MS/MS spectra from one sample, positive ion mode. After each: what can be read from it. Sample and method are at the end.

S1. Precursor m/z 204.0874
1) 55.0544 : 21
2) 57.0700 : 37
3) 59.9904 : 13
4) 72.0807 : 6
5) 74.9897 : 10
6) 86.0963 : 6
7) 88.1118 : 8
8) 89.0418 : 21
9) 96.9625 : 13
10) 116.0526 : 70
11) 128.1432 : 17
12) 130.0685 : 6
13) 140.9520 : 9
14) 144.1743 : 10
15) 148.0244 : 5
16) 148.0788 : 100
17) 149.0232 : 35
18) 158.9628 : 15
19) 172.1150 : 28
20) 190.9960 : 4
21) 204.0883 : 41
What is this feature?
The ion is C9H18NS2+. Another ion of the same compound would help confirm this. tR 14.3 min.
Fragment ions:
- 55.0544 = C4H7+
- 57.0700 = C4H9+
- 59.9904 = CH2NS+
- 72.0807 = C4H10N+
- 86.0963 = C5H12N+
- 88.1118 = C5H14N+
- 89.0418 = C4H9S+
- 116.0526 = C5H10NS+
- 128.1432 = C8H18N+
- 130.0685 = C6H12NS+
- 148.0244 = C5H10NS2+
- 172.1150 = C9H18NS+
- 204.0883 = C9H18NS2+ (precursor)

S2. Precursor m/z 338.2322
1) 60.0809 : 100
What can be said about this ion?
The ion is C19H32NO4+. This scan alone may not settle the call. tR 14.3 min.
Fragment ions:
- 60.0809 = C3H10N+

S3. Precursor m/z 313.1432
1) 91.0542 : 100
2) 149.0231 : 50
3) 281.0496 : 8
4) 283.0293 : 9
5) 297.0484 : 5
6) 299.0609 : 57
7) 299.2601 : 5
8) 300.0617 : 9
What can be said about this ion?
Tentative composition C19H21O4+. The call may need more than this one scan. tR 14.4 min.
Fragment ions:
- 91.0542 = C7H7+
- 149.0231 = C8H5O3+

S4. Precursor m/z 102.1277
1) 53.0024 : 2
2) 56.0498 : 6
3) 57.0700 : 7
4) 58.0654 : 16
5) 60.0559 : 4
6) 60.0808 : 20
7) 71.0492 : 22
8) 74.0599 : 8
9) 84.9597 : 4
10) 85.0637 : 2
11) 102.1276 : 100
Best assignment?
The ion is C6H16N+. tR 14.3 min.

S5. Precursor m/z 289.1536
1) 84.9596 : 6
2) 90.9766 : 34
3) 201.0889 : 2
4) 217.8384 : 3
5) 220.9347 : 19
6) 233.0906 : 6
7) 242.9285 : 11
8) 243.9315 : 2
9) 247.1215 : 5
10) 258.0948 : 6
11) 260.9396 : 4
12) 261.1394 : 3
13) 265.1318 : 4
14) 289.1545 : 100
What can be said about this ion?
The ion is C12H27NaO4P+. Another ion of the same compound would help confirm this. tR 14.3 min.

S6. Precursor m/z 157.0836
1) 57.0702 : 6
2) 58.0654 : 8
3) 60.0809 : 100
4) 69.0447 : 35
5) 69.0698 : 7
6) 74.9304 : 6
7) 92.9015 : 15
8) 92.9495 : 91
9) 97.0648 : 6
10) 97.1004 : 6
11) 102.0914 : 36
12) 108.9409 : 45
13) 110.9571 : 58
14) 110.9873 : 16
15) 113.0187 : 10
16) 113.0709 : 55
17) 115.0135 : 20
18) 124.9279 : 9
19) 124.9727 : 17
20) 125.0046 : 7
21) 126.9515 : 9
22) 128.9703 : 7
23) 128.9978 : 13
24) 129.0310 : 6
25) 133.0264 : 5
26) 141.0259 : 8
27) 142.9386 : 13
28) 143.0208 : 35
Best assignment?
No annotation. tR 14.3 min.

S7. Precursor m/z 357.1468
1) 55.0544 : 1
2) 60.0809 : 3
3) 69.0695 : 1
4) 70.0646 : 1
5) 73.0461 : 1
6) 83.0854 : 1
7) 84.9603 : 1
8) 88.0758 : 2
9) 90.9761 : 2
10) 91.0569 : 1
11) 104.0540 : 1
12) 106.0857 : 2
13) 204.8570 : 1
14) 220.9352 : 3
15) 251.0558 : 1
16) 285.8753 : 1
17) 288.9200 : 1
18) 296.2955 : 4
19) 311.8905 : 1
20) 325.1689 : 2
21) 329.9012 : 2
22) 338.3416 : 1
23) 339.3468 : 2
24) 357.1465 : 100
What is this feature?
No confident match or formula. tR 14.4 min.

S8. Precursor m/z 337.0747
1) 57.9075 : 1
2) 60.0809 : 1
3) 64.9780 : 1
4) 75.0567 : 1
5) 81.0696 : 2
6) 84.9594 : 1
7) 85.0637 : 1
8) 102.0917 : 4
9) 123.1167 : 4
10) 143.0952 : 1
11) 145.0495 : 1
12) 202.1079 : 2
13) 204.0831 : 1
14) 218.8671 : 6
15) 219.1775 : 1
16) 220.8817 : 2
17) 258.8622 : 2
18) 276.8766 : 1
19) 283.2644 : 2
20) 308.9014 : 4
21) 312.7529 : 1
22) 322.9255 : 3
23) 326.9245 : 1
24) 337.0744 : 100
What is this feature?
Unassigned. tR 14.4 min.

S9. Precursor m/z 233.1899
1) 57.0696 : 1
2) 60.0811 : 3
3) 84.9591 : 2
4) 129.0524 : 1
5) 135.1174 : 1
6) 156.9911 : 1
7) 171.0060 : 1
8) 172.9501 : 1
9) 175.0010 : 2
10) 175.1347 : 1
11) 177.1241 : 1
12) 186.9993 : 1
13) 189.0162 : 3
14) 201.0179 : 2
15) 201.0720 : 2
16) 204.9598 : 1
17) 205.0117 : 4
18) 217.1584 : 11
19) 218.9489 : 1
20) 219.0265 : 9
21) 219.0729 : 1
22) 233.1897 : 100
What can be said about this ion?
Tentative composition C16H25O+. tR 14.4 min.

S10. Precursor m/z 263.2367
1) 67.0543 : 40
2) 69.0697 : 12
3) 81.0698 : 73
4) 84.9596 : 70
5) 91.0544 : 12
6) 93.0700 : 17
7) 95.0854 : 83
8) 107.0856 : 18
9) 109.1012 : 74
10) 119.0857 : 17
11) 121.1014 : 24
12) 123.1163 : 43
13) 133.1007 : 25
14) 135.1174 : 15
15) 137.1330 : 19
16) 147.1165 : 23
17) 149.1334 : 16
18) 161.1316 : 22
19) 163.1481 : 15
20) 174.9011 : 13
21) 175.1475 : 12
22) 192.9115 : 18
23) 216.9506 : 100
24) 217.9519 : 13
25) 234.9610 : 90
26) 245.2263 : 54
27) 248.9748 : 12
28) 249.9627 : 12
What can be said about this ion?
Precursor loses H2O to 245.2263. tR 14.3 min.

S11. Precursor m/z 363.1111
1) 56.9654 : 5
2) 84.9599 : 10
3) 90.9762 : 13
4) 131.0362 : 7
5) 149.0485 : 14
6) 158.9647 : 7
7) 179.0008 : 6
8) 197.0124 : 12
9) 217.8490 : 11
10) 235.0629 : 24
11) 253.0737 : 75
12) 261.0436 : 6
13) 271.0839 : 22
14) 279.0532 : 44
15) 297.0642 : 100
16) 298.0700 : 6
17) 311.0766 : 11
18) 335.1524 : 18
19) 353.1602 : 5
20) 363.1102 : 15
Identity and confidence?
Reads as metal adduct ion. tR 14.4 min.

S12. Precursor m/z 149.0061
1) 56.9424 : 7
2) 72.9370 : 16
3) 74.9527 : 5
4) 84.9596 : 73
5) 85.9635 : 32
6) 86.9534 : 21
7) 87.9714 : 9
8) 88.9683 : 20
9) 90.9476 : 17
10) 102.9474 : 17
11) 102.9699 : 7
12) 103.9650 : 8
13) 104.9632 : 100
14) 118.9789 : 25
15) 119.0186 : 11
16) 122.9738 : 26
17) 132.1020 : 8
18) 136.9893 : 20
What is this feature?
Reads as inorganic or metal-containing ion. tR 14.4 min.

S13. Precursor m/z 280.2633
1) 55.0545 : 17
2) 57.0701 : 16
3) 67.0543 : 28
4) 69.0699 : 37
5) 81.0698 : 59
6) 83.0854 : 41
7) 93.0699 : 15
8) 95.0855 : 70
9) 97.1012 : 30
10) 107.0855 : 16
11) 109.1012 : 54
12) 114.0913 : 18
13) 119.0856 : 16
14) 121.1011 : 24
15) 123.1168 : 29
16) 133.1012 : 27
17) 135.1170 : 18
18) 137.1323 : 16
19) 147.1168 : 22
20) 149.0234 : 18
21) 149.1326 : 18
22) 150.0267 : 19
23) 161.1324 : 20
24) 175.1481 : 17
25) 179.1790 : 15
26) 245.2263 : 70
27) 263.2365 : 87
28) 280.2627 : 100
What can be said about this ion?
A weak lead: FA 18:2 amide, C18H33NO, [M+H]+. tR 14.3 min.
Fragment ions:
- 55.0545 = C4H7+
- 57.0701 = C4H9+
- 67.0543 = C5H7+
- 69.0699 = C5H9+
- 81.0698 = C6H9+
- 83.0854 = C6H11+
- 93.0699 = C7H9+
- 95.0855 = C7H11+
- 97.1012 = C7H13+
- 107.0855 = C8H11+
- 109.1012 = C8H13+
- 114.0913 = C6H12NO+
- 119.0856 = C9H11+
- 121.1011 = C9H13+
- 123.1168 = C9H15+
- 133.1012 = C10H13+
- 135.1170 = C10H15+
- 137.1323 = C10H17+
- 147.1168 = C11H15+
- 149.1326 = C11H17+
- 179.1790 = C13H23+
- 245.2263 = C18H29+
- 263.2365 = C18H31O+
- 280.2627 = C18H34NO+ (precursor)

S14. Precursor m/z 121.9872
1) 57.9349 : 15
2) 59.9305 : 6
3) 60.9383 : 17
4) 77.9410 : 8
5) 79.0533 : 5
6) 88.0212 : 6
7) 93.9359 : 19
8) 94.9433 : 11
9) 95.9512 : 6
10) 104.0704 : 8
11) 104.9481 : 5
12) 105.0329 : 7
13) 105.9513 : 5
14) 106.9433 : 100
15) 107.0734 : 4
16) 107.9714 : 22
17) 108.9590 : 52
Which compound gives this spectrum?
Reads as inorganic or metal-containing ion. tR 14.3 min.

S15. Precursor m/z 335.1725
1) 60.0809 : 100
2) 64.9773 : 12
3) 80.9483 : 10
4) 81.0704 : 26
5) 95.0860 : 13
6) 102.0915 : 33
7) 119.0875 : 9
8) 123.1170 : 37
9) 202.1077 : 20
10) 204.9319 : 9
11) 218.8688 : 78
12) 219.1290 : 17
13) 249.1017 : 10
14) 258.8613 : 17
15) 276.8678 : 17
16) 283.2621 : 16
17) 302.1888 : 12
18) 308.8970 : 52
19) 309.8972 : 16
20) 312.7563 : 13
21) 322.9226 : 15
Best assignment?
No annotation. tR 14.4 min.

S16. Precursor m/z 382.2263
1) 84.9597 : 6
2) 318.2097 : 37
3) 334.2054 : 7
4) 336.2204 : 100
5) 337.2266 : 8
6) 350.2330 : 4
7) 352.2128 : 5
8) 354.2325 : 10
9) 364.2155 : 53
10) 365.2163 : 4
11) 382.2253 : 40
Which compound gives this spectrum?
Ranked ion formulas (unconfirmed): C17H36NO6S+ 0.15. Precursor loses H2O to 364.2155, CH2O2 to 336.2204, CH2O2 + H2O to 318.2097. tR 14.3 min.

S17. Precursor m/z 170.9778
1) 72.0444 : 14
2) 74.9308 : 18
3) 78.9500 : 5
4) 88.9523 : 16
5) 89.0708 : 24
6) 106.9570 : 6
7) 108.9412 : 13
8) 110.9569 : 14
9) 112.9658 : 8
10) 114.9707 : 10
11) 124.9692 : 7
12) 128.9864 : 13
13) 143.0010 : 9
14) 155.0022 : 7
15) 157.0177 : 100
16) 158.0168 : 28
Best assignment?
Precursor loses C2H4O2 to 110.9569. tR 14.3 min.

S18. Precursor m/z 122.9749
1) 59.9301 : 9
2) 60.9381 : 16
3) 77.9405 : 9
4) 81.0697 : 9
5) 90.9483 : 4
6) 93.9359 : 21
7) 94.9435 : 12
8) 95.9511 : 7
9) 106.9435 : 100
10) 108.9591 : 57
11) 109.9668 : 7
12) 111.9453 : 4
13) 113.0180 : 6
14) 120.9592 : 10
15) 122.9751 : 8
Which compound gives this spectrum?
Reads as inorganic or metal-containing ion. tR 14.4 min.

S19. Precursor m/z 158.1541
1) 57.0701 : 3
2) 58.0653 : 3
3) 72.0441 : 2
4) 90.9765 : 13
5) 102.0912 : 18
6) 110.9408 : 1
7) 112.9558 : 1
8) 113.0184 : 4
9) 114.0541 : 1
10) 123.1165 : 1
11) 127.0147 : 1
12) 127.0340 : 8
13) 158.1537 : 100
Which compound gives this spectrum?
Tentative composition C9H20NO+. tR 14.4 min.
Fragment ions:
- 57.0701 = C4H9+
- 58.0653 = C3H8N+
- 72.0441 = C3H6NO+
- 102.0912 = C5H12NO+
- 123.1165 = C9H15+
- 158.1537 = C9H20NO+ (precursor)

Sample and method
Species: Mus musculus
Acquired on: Q Exactive HF
Material: pancreatic islets
Study: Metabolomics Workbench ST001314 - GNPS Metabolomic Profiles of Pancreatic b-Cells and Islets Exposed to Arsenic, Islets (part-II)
